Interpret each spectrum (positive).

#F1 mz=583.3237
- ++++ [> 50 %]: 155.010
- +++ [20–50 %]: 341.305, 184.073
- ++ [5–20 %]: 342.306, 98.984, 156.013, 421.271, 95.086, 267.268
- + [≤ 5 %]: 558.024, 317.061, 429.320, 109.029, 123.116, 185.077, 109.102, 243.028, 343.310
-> Probably LPI 18:0, C27H53O12P, as [M+H-H2O]+. Estimated probability 0.77. RT 7.3 min.
Peak assignments: m/z 429.320 C24H45O6+; m/z 421.271 C21H42O6P+; m/z 341.305 C21H41O3+; m/z 267.268 C18H35O+; m/z 155.010 C3H8O5P+; m/z 109.029 C6H5O2+; m/z 98.984 H4O4P+; m/z 95.086 C7H11+

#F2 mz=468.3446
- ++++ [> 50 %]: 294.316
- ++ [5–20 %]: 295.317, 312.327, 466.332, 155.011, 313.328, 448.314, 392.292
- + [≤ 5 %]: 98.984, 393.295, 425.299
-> Probably LPE O-18:0, C23H50NO6P, as [M+H]+. Estimated probability 0.89. RT 7.7 min.
Peak assignments: m/z 392.292 C20H43NO4P+ (loss of C3H8O2); m/z 312.327 C20H42NO+; m/z 294.316 C20H40N+; m/z 155.011 C3H8O5P+; m/z 98.984 H4O4P+

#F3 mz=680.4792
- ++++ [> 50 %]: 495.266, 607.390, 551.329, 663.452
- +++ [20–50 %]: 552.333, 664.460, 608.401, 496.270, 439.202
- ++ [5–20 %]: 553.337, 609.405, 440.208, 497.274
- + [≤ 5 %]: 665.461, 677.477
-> [M+NH4]+ of C42H63O4P, probably Tris(2,4-di-tert-butylphenyl)phosphate, CC(C)(C)c1ccc(OP(=O)(Oc2ccc(C(C)(C)C)cc2C(C)(C)C)Oc2ccc(C(C)(C)C)cc2C(C)(C)C)c(C(C)(C)C)c1. Likely class: Organic phosphoric acids and derivatives. Estimated probability 0.80. RT 11.8 min.
Structure candidates for C42H63O4P [M+NH4]+, most likely first: 80% Tris(2,4-di-tert-butylphenyl)phosphate, CC(C)(C)c1ccc(OP(=O)(Oc2ccc(C(C)(C)C)cc2C(C)(C)C)Oc2ccc(C(C)(C)C)cc2C(C)(C)C)c(C(C)(C)C)c1; 20% other
Peak assignments: m/z 664.460 C42H65O4P+•; m/z 663.452 C42H64O4P+ (loss of NH3); m/z 608.401 C38H57O4P+•; m/z 607.390 C38H56O4P+ (loss of C4H11N); m/z 551.329 C34H48O4P+; m/z 495.266 C30H40O4P+; m/z 439.202 C26H32O4P+

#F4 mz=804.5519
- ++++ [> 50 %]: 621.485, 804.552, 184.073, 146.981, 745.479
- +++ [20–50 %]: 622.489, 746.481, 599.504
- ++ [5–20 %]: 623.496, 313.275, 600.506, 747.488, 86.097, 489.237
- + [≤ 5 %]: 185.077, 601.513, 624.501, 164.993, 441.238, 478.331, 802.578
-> Likely formula C44H80NO8P ([M+Na]+, ion C44H80NNaO8P+). Likely class: Glycerophospholipids. Estimated probability 0.83. RT 10.5 min.
Peak assignments: m/z 804.552 C44H80NNaO8P+ (precursor); m/z 745.479 C41H71NaO8P+ (loss of C3H9N); m/z 599.504 C39H67O4+; m/z 489.237 C25H39NaO6P+; m/z 313.275 C19H37O3+; m/z 146.981 C2H5NaO4P+; m/z 86.097 C5H12N+

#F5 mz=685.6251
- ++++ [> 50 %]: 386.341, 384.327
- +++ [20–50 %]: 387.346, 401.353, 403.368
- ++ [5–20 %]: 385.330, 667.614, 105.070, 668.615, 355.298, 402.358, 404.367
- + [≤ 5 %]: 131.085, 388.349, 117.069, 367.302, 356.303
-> Best ion formula, uncertain: C44H81N2O3+. Estimated probability 0.59. RT 11.1 min.
Structure candidates for C44H80N2O3 [M+H]+, most likely first: 26% CCCCCCCCCCCCCCCCCC(=O)NCc1cccc(CNC(=O)CCCCCCCCCCC(O)CCCCCC)c1; 74% other
Peak assignments: m/z 667.614 C44H79N2O2+ (loss of H2O); m/z 403.368 C26H47N2O+; m/z 401.353 C26H45N2O+; m/z 386.341 C26H44NO+; m/z 384.327 C26H42NO+; m/z 355.298 C25H39O+; m/z 105.070 C8H9+

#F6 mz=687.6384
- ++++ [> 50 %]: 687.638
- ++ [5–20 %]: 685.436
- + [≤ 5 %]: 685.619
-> Ion formula C42H84N2NaO3+; adduct and structure open. Another ion of the same compound would help confirm this. RT 11.3 min.

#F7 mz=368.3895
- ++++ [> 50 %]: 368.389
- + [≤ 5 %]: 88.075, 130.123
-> Best ion formula, uncertain: C24H50NO+. A better scan would help confirm this. Estimated probability 0.88. RT 10.9 min.
Structure candidates for C24H49NO [M+H]+, most likely first: 27% N-icosylbutanamide, CCCCCCCCCCCCCCCCCCCCNC(=O)CCC; 9% N-dodecyldodecanamide, CCCCCCCCCCCCNC(=O)CCCCCCCCCCC; 4% N-ethyldocosanamide, CCCCCCCCCCCCCCCCCCCCCC(=O)NCC; 60% other
Peak assignments: m/z 368.389 C24H50NO+ (precursor); m/z 130.123 C7H16NO+; m/z 88.075 C4H10NO+

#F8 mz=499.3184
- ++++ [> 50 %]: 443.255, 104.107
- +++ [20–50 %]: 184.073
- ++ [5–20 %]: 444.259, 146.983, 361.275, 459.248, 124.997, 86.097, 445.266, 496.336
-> Precursor loses C4H8 to 443.255. Small ions: 104.107 C5H14NO+, 86.097 C5H12N+. Commonly read as 104.107 (choline), though other structures fit. RT 7.2 min.

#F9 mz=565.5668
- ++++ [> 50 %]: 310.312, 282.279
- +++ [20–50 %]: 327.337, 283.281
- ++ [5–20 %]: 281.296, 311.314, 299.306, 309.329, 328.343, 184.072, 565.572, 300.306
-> Likely formula C36H72N2O2 ([M+H]+, ion C36H73N2O2+). Likely class: Fatty Acyls. Estimated probability 0.99. RT 8.8 min.
Structure candidates for C36H72N2O2 [M+H]+, most likely first: 59% N-[2-(hexadecanoylamino)ethyl]octadecanamide, CCCCCCCCCCCCCCCCCC(=O)NCCNC(=O)CCCCCCCCCCCCCCC; 41% other
Peak assignments: m/z 565.572 C36H73N2O2+ (precursor); m/z 327.337 C20H43N2O+; m/z 299.306 C18H39N2O+; m/z 282.279 C18H36NO+; m/z 281.296 C18H37N2+

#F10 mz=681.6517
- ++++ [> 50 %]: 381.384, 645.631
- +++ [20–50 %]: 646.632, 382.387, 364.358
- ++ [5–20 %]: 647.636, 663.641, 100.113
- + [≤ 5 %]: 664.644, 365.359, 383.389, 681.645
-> Tentatively CCCCCCC(O)CCCCCCCCCCC(=O)NCCCCCCNC(=O)CCCCCCCCCCC(O)CCCCCC or a related isomer (C42H84N2O4, [M+H]+). Likely class: Fatty Acyls. Estimated probability 0.51. RT 9.6 min.
Structure candidates for C42H84N2O4 [M+H]+, most likely first: 51% CCCCCCC(O)CCCCCCCCCCC(=O)NCCCCCCNC(=O)CCCCCCCCCCC(O)CCCCCC; 4% CCCCCCCCC(O)CCCCCCCCC(=O)NCCCCCCNC(=O)CCCCCCCCC(O)CCCCCCCC; 45% other
Peak assignments: m/z 681.645 C42H85N2O4+ (precursor); m/z 663.641 C42H83N2O3+ (loss of H2O); m/z 645.631 C42H81N2O2+ (loss of 2 H2O); m/z 381.384 C24H49N2O+; m/z 364.358 C24H46NO+; m/z 100.113 C6H14N+

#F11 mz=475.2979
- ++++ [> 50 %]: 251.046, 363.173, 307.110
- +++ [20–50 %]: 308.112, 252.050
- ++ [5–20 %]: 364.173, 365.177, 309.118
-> Likely formula C28H43O4P ([M+H]+, ion C28H44O4P+). Likely class: Organic phosphoric acids and derivatives. Estimated probability 0.90. RT 8.2 min.
Structure candidates for C28H43O4P [M+H]+, most likely first: 30% bis(2,4-ditert-butylphenyl) hydrogen phosphate, CC(C)(C)c1ccc(OP(=O)(O)Oc2ccc(C(C)(C)C)cc2C(C)(C)C)c(C(C)(C)C)c1; 7% bis(2,6-ditert-butylphenyl) hydrogen phosphate, CC(C)(C)c1cccc(C(C)(C)C)c1OP(=O)(O)Oc1c(C(C)(C)C)cccc1C(C)(C)C; 4% CC(C)(C)CC(C)(C)c1ccc(OP(=O)(O)Oc2ccc(C(C)(C)CC(C)(C)C)cc2)cc1; 3% bis(3,5-ditert-butylphenyl) hydrogen phosphate, CC(C)(C)c1cc(OP(=O)(O)Oc2cc(C(C)(C)C)cc(C(C)(C)C)c2)cc(C(C)(C)C)c1; 56% other
Peak assignments: m/z 363.173 C20H28O4P+; m/z 307.110 C16H20O4P+; m/z 251.046 C12H12O4P+

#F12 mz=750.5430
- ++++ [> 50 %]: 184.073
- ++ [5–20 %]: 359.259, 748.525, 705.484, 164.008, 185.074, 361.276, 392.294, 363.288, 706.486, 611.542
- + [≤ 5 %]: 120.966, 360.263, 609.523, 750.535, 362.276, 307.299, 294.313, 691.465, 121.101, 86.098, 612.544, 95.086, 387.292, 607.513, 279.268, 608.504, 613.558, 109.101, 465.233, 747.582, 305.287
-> Best ion formula, uncertain: C41H78NNaO7P+. Another ion of the same compound would help confirm this. Estimated probability 0.62. RT 10.7 min.
Peak assignments: m/z 750.535 C41H78NNaO7P+ (precursor); m/z 705.484 C39H71NaO7P+ (loss of C2H7N); m/z 363.288 C23H39O3+; m/z 359.259 C23H35O3+; m/z 164.008 C2H8NNaO4P+

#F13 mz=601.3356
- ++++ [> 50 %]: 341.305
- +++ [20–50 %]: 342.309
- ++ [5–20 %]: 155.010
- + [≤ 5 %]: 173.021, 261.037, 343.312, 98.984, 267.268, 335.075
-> Probably LPI 18:0, C27H53O12P, as [M+H]+. Estimated probability 0.78. RT 7.3 min.
Peak assignments: m/z 341.305 C21H41O3+; m/z 155.010 C3H8O5P+

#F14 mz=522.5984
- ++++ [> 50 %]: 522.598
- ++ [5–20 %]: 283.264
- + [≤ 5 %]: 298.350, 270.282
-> Best ion formula, uncertain: C36H76N+. A better scan would help confirm this. RT 11.8 min.

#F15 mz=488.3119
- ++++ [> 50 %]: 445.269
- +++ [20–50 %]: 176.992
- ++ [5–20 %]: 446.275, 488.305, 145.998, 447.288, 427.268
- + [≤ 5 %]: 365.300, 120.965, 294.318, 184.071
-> Probably LPE O-18:1, C23H48NO6P, as [M+Na]+. Estimated probability 0.71. RT 7.8 min.
Peak assignments: m/z 488.305 C23H48NNaO6P+ (precursor); m/z 447.288 C23H44O6P+ (loss of H4NNa); m/z 445.269 C21H43NaO6P+ (loss of C2H5N); m/z 176.992 C3H7NaO5P+; m/z 145.998 C2H6NNaO3P+

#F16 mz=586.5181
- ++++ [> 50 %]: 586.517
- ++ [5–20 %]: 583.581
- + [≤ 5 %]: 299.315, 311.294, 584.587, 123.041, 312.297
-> Best ion formula, uncertain: C38H68NO3+. A better scan would help confirm this. RT 11.4 min.

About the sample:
Source given for the study: food metagenome
Acquired on: maXis
Extract: ethanol-water (19:1)
Material: bovine Marchigiana
Method: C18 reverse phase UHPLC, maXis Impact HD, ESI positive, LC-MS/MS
Data set: GFOP - Food - Italy - Italy plate1
